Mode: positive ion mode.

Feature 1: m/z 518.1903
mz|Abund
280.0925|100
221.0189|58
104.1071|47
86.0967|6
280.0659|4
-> Formula: undetermined. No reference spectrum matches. Retention time: 39 s.

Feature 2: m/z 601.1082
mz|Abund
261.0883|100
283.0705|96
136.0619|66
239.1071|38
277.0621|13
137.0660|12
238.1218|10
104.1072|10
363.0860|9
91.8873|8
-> Formula: undetermined. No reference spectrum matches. Retention time: 40 s.

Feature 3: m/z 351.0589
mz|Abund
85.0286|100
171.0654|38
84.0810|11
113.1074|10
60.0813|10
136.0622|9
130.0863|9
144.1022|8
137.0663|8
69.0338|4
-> Formula: undetermined. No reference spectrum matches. Retention time: 40 s.

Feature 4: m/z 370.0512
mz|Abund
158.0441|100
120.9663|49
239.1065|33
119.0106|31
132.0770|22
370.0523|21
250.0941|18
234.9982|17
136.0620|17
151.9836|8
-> Formula: undetermined. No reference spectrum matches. Retention time: 45 s.

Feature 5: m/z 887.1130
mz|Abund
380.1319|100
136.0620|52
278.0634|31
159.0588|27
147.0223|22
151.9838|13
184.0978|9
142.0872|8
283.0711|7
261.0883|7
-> Formula: undetermined. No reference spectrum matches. Retention time: 46 s.

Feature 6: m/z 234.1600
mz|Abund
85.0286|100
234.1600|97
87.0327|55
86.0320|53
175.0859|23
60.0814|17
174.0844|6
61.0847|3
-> Mass differences fit C3H9N to 175.0859. Formula: undetermined. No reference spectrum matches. Retention time: 67 s.

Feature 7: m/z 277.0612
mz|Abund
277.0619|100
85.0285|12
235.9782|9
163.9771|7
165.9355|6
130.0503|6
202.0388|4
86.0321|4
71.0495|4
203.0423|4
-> Formula: undetermined. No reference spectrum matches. Retention time: 77 s.

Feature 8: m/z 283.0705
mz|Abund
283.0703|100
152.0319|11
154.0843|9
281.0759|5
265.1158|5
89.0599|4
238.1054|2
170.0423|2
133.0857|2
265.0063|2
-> Formula: undetermined. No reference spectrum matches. Retention time: 109 s.

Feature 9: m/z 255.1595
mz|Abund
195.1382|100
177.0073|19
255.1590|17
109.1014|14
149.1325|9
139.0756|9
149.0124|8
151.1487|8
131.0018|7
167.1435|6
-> Mass differences fit C2H4O2 to 195.1382, C6H10O4 to 109.1014. Ion C14H23O4+, likely [M+H]+ of C14H22O4; structure open. Estimated probability 0.89. Retention time: 531 s.

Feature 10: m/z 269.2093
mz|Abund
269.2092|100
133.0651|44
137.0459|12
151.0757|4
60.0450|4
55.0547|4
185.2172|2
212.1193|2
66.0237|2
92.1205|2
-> Ion formula C14H30NaO3+; adduct and structure open. Another ion of the same compound would help confirm this. Retention time: 661 s.

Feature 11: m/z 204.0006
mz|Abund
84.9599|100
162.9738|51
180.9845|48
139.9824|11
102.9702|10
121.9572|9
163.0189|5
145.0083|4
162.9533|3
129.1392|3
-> Likely inorganic or metal-containing ion. Estimated probability 0.80. Retention time: 866 s.

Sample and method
Organism or sample type: Mus musculus
MS platform: Q Exactive
Preparation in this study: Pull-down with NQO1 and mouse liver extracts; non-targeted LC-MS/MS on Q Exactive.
Material: liver extract
Data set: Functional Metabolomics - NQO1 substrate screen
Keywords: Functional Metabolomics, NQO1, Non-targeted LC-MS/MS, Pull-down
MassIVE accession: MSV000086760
